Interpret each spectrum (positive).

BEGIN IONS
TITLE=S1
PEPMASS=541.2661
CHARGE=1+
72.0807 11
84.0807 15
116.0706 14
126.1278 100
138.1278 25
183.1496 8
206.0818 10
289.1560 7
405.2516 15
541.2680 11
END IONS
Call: Small ions: 138.1278 C9H16N+, 126.1278 C8H16N+, 116.0706 C5H10NO2+, 84.0807 C5H10N+, 72.0807 C4H10N+. Often a marker: 84.0807 (lysine or pipecolate immonium); isomers are possible. No confident formula. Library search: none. tR 461 s.

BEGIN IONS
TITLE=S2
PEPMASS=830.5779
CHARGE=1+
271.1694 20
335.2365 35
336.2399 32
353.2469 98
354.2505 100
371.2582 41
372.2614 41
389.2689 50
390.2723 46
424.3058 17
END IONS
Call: Composition C48H80NO10+; not identified further. Another ion of the same compound would help confirm this. tR 462 s.
Peaks: 424.3058 = C24H42NO5+ | 389.2689 = C24H37O4+ | 371.2582 = C24H35O3+ | 353.2469 = C24H33O2+ | 335.2365 = C24H31O+ | 271.1694 = C18H23O2+

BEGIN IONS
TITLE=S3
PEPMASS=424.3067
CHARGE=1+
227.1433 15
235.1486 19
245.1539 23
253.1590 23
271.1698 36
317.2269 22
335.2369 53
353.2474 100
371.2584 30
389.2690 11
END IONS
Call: Likely 7-Ketodeoxycholic acid, CC(CCC(=O)O)C1CCC2C3C(=O)CC4CC(O)CCC4(C)C3CC(O)C12C or a close isomer (C24H38O5, [M+NH4]+). Likely class: Steroids and steroid derivatives. tR 463 s.
Candidates for C24H38O5 [M+NH4]+, with the chance of each: 44% 7-Ketodeoxycholic acid, CC(CCC(=O)O)C1CCC2C3C(=O)CC4CC(O)CCC4(C)C3CC(O)C12C | 56% something else
Peaks: 389.2690 = C24H37O4+ (loss of H2O + NH3) | 371.2584 = C24H35O3+ (loss of 2 H2O + NH3) | 353.2474 = C24H33O2+ (loss of H9NO3) | 335.2369 = C24H31O+ (loss of H11NO4) | 227.1433 = C16H19O+

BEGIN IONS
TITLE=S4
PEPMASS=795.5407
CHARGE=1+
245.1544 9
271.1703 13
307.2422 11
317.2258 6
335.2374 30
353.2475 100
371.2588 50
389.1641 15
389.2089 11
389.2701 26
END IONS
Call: Ion formula probably C48H75O9+. Another ion of the same compound would help confirm this. tR 464 s.
Peaks: 389.2701 = C24H37O4+ | 371.2588 = C24H35O3+ | 353.2475 = C24H33O2+ | 335.2374 = C24H31O+ | 317.2258 = C24H29+ | 307.2422 = C23H31+ | 271.1703 = C18H23O2+ | 245.1544 = C16H21O2+

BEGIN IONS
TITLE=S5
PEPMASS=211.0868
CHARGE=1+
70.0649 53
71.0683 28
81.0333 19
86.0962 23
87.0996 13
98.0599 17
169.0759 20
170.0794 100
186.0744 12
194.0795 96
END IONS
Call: Composition C13H11N2O+; not identified further. Much of the strong signal is not assigned to this ion. tR 465 s.

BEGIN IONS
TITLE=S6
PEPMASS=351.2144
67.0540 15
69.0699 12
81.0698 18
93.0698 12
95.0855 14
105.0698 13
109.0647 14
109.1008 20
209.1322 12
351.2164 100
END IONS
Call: Small ions: 109.1008 C8H13+, 109.0647 C7H9O+, 105.0698 C8H9+, 95.0855 C7H11+, 93.0698 C7H9+, 81.0698 C6H9+, 69.0699 C5H9+, 67.0540 C5H7+. No confident formula. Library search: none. tR 465 s.

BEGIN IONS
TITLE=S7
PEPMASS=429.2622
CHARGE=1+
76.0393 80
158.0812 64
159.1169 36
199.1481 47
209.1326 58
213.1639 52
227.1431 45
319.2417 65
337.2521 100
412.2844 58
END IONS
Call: Small ions: 159.1169 C12H15+, 158.0812 C7H12NO3+, 76.0393 C2H6NO2+. No confident formula. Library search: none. tR 466 s.

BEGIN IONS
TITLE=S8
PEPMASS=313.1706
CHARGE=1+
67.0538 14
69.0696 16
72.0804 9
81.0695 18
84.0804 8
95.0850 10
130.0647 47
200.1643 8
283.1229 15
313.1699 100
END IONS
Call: Candidate ion formulas, none certain: C22H21N2+ (87% of fragment height). Assuming C22H21N2+: fragments: 283.1229 C20H15N2+, 130.0647 C9H8N+, 95.0850 C7H11+, 84.0804 C5H10N+, 81.0695 C6H9+, 72.0804 C4H10N+, 69.0696 C5H9+, 67.0538 C5H7+. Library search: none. tR 466 s.

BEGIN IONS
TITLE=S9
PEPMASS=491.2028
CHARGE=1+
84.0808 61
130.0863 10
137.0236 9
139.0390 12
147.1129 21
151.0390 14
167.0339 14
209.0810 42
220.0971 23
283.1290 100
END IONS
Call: Small ions: 147.1129 C6H15N2O2+, 139.0390 C7H7O3+, 130.0863 C6H12NO2+, 84.0808 C5H10N+. Often a marker: 84.0808 (lysine or pipecolate immonium); isomers are possible. Candidate ion formulas, none certain: C24H31N2O9+ (100% of fragment height). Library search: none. tR 466 s.

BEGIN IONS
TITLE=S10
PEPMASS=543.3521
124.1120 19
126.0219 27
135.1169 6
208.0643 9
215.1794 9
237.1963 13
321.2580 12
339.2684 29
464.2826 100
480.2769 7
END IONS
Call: Small ions: 135.1169 C10H15+, 124.1120 C8H14N+. No confident formula. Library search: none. tR 469 s.

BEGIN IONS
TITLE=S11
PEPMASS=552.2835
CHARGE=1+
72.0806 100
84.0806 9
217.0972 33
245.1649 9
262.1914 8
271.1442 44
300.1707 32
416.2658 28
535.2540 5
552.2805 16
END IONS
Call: C29H38N5O6+; most likely C29H37N5O6 as [M+H]+. No structure assigned. tR 471 s.
Peaks: 552.2805 = C29H38N5O6+ precursor | 535.2540 = C29H35N4O6+ (loss of NH3) | 416.2658 = C22H34N5O3+ | 300.1707 = C17H22N3O2+ | 271.1442 = C16H19N2O2+ | 262.1914 = C15H24N3O+ | 245.1649 = C15H21N2O+ | 217.0972 = C12H13N2O2+ | 84.0806 = C5H10N+ | 72.0806 = C4H10N+

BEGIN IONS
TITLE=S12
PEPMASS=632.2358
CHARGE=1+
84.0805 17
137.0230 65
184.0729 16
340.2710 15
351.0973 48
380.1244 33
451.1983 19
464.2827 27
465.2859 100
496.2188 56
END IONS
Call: Small ions: 84.0805 C5H10N+. Often a marker: 84.0805 (lysine or pipecolate immonium); isomers are possible. No confident formula. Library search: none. tR 472 s.

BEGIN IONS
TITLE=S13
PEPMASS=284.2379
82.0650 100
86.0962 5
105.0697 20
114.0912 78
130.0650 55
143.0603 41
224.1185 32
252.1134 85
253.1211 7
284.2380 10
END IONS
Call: Small ions: 130.0650 C9H8N+, 105.0697 C8H9+, 82.0650 C5H8N+. Often a marker: 130.0650 (indole methylene); isomers are possible. No confident formula. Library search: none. tR 472 s.

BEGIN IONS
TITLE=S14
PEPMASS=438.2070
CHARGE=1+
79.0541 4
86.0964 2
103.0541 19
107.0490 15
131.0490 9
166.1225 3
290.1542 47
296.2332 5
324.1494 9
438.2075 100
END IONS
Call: Small ions: 166.1225 C10H16NO+, 107.0490 C7H7O+, 103.0541 C8H7+, 79.0541 C6H7+. Candidate ion formulas, none certain: C21H32N3O5S+ (94% of fragment height). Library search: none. tR 473 s.

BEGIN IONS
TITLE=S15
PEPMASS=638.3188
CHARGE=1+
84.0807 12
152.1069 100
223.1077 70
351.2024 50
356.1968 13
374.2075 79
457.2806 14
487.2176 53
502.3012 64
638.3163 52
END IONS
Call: C33H44N5O8+; most likely C33H43N5O8 as [M+H]+. No structure assigned. tR 474 s.
Peaks: 638.3163 = C33H44N5O8+ precursor | 502.3012 = C26H40N5O5+ | 487.2176 = C24H31N4O7+ | 374.2075 = C20H28N3O4+ | 356.1968 = C20H26N3O3+ | 223.1077 = C11H15N2O3+ | 152.1069 = C9H14NO+ | 84.0807 = C5H10N+

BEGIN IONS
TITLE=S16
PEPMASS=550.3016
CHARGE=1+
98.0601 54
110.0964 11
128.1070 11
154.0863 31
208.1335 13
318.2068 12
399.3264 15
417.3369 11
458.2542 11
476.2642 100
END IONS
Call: C29H44NO9+; most likely C29H43NO9 as [M+H]+. No structure assigned. tR 476 s.
Candidates for C29H43NO9 [M+H]+, with the chance of each: 12% COC(=O)CC1CC2(CO2)C(O)C(C=CC(C)=CCC2OC(C)C(NC(=O)C=CC(C)OC(C)=O)CC2C)O1 | 8% CCC(=O)OC(C)C=CC(=O)NC1CC(C)C(CC=C(C)C=CC2OC(CC(=O)O)CC3(CO3)C2O)OC1C (in silico) | 4% COC1CC2(CO2)C(OC(C)=O)C(C=CC(C)=CCC2OC(C)C(NC(=O)C=CC(C)OC(C)=O)CC2C)O1 | 76% something else
Peaks: 476.2642 = C26H38NO7+ (loss of C3H6O2) | 458.2542 = C26H36NO6+ (loss of C3H8O3) | 399.3264 = C27H43O2+ | 318.2068 = C19H28NO3+ | 208.1335 = C12H18NO2+ | 154.0863 = C8H12NO2+ | 128.1070 = C7H14NO+ | 110.0964 = C7H12N+ | 98.0601 = C5H8NO+

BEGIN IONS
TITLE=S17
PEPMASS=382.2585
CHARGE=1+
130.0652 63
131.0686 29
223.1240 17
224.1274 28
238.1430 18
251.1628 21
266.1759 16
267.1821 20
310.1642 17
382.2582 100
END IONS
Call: Ion formula probably C21H36NO5+. This scan alone may not settle the call. tR 477 s.
Peaks: 382.2582 = C21H36NO5+ precursor | 310.1642 = C16H24NO5+ (loss of C5H12) | 267.1821 = C15H25NO3+• | 266.1759 = C15H24NO3+ | 238.1430 = C13H20NO3+ | 224.1274 = C12H18NO3+ | 130.0652 = C9H8N+

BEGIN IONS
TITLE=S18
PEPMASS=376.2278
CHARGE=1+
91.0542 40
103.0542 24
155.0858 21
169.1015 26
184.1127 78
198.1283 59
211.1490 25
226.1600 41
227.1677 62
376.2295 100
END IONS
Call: C25H30NO2+; most likely C25H29NO2 as [M+H]+. No structure assigned. tR 477 s.
Peaks: 376.2295 = C25H30NO2+ precursor | 227.1677 = C16H21N+• | 226.1600 = C16H20N+ | 211.1490 = C16H19+ | 198.1283 = C14H16N+ | 184.1127 = C13H14N+ | 169.1015 = C13H13+ | 155.0858 = C12H11+ | 103.0542 = C8H7+ | 91.0542 = C7H7+

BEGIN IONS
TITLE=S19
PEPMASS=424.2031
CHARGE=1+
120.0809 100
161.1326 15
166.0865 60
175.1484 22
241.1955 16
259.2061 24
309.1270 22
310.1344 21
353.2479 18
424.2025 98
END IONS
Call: Small ions: 166.0865 C9H12NO2+, 161.1326 C12H17+, 120.0809 C8H10N+. Often a marker: 120.0809 (phenylalanine immonium); isomers are possible. No confident formula. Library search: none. tR 478 s.

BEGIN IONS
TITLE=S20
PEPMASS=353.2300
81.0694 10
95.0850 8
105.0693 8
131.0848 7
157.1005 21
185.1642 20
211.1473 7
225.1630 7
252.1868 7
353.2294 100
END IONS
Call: Small ions: 95.0850 C7H11+, 81.0694 C6H9+. No confident formula. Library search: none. tR 479 s.

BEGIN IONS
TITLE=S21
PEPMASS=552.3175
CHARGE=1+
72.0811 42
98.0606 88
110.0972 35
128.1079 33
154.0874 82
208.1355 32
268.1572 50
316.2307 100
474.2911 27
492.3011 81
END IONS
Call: Composition C29H46NO9+; not identified further. This scan alone may not settle the call. tR 481 s.

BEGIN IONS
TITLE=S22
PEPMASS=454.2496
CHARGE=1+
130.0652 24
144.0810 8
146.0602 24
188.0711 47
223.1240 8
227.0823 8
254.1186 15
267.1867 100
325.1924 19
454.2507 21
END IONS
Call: Candidate ion formulas, none certain: C29H32N3O2+ (94% of fragment height). If right, neutral C29H31N3O2, [M+H]+. Assuming C29H32N3O2+: fragment formulas: 325.1924 C20H25N2O2+, 267.1867 C18H23N2+, 254.1186 C16H16NO2+, 227.0823 C13H11N2O2+, 223.1240 C15H15N2+, 188.0711 C11H10NO2+, 146.0602 C9H8NO+, 144.0810 C10H10N+, 130.0652 C9H8N+. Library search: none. tR 481 s.

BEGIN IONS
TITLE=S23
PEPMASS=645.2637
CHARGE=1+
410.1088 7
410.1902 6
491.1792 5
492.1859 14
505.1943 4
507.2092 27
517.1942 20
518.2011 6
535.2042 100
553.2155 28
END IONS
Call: Candidate ion formulas, none certain: C30H42N2NaO12+ (100% of fragment height). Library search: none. tR 481 s.

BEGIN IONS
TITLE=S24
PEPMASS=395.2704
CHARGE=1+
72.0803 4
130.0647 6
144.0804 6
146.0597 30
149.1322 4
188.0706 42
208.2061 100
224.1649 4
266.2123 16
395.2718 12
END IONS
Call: Candidate ion formulas, none certain: C25H35N2O2+ (100% of fragment height). If right, neutral C25H34N2O2, [M+H]+. Assuming C25H35N2O2+: peaks explained: 266.2123 C16H28NO2+, 208.2061 C14H26N+, 188.0706 C11H10NO2+, 149.1322 C11H17+, 146.0597 C9H8NO+, 144.0804 C10H10N+, 130.0647 C9H8N+. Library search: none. tR 482 s.

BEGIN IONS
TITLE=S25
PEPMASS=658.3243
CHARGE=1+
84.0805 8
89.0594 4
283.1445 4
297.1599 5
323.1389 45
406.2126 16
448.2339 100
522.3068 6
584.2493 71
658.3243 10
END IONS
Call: Ion formula probably C36H44N5O7+. tR 483 s.
Peaks: 658.3243 = C36H44N5O7+ precursor | 584.2493 = C32H34N5O6+ (loss of C4H10O) | 522.3068 = C29H40N5O4+ | 406.2126 = C24H28N3O3+ | 323.1389 = C19H19N2O3+ | 297.1599 = C18H21N2O2+ | 84.0805 = C5H10N+

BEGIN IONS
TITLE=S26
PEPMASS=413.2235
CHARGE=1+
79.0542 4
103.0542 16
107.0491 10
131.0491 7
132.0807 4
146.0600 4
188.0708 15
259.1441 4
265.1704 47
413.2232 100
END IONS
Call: Ion formula probably C27H29N2O2+. tR 483 s.
Peaks: 413.2232 = C27H29N2O2+ precursor | 265.1704 = C18H21N2+ | 259.1441 = C15H19N2O2+ | 188.0708 = C11H10NO2+ | 146.0600 = C9H8NO+ | 132.0807 = C9H10N+ | 131.0491 = C9H7O+ | 107.0491 = C7H7O+ | 103.0542 = C8H7+ | 79.0542 = C6H7+

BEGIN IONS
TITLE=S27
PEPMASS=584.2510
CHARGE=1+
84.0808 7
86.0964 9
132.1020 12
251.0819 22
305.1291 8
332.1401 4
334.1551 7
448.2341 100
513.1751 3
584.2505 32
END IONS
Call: Small ions: 132.1020 C6H14NO2+, 86.0964 C5H12N+, 84.0808 C5H10N+. No confident formula. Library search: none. tR 484 s.

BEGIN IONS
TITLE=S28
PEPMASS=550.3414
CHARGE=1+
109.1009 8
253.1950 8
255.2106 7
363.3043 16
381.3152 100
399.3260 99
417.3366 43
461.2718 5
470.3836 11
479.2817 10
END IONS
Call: C27H52NO8S+; most likely C27H48O8S as [M+NH4]+. No structure assigned. tR 485 s.

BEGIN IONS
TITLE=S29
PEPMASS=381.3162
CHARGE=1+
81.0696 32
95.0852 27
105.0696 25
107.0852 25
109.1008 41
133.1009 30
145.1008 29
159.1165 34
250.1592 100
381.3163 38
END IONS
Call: Composition C27H41O+; not identified further. Likely class: Steroids and steroid derivatives. tR 485 s.
Peaks: 381.3163 = C27H41O+ precursor | 159.1165 = C12H15+ | 145.1008 = C11H13+ | 133.1009 = C10H13+ | 109.1008 = C8H13+ | 107.0852 = C8H11+ | 105.0696 = C8H9+ | 95.0852 = C7H11+ | 81.0696 = C6H9+

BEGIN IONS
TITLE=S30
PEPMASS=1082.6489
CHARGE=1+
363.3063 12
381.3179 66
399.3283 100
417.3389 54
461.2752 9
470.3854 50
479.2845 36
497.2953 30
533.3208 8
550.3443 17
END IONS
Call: Tentatively CC(CCCC(C)(O)COS(=O)(=O)O)C1CCC2C3C(O)CC4CC(O)CCC4(C)C3CC(O)C12C or a related isomer (C27H48O8S, [2M+NH4]+). Likely class: Steroids and steroid derivatives. Another ion of the same compound would help confirm this. tR 485 s.
Peaks: 417.3389 = C24H49O3S+ | 399.3283 = C24H47O2S+ | 381.3179 = C24H45OS+ | 363.3063 = C27H39+

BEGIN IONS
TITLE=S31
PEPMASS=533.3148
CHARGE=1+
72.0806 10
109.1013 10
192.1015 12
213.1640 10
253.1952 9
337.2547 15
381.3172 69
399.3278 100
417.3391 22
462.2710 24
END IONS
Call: Likely CC(CCCC(C)(O)COS(=O)(=O)O)C1CCC2C3C(O)CC4CC(O)CCC4(C)C3CC(O)C12C or a close isomer (C27H48O8S, [M+H]+). Likely class: Steroids and steroid derivatives. tR 486 s.
Peaks: 417.3391 = C24H49O3S+ | 399.3278 = C24H47O2S+ | 381.3172 = C24H45OS+ | 337.2547 = C21H37OS+ | 253.1952 = C19H25+ | 213.1640 = C16H21+ | 109.1013 = C8H13+

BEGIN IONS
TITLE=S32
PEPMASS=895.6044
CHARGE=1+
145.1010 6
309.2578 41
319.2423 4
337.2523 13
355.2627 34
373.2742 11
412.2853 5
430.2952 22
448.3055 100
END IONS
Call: Ion formula probably C52H83N2O10+. Likely class: Steroids and steroid derivatives. tR 486 s.
Peaks: 448.3055 = C26H42NO5+ | 430.2952 = C26H40NO4+ | 412.2853 = C26H38NO3+ | 373.2742 = C24H37O3+ | 355.2627 = C24H35O2+ | 337.2523 = C24H33O+ | 309.2578 = C23H33+ | 145.1010 = C11H13+

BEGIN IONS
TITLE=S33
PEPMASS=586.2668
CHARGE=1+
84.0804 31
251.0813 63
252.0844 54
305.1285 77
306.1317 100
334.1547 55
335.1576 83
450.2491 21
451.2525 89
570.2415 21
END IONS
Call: C32H36N5O6+; most likely C32H35N5O6 as [M+H]+. No structure assigned. This scan alone may not settle the call. tR 486 s.
Peaks: 450.2491 = C25H32N5O3+ | 335.1576 = C15H21N5O4+• | 334.1547 = C20H20N3O2+ | 306.1317 = C14H18N4O4+• | 305.1285 = C19H17N2O2+ | 252.0844 = C10H12N4O4+• | 251.0813 = C15H11N2O2+ | 84.0804 = C5H10N+

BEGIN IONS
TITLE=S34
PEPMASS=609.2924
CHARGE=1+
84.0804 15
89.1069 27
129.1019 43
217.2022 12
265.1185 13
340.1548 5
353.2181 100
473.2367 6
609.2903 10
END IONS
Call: Small ions: 89.1069 C4H13N2+, 84.0804 C5H10N+. No confident formula. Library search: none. tR 488 s.

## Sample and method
Sample origin: Burkholderia
MS platform: Orbitrap ID-X
Preparation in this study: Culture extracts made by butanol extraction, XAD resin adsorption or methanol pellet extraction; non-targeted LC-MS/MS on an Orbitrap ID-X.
Method: Orbitrap ID-X LC-MS/MS
Medium: 2S4G
Extract: butanol
Data set: Non-targeted LC-MS/MS of culture extract of heterologous lasso peptide production strains
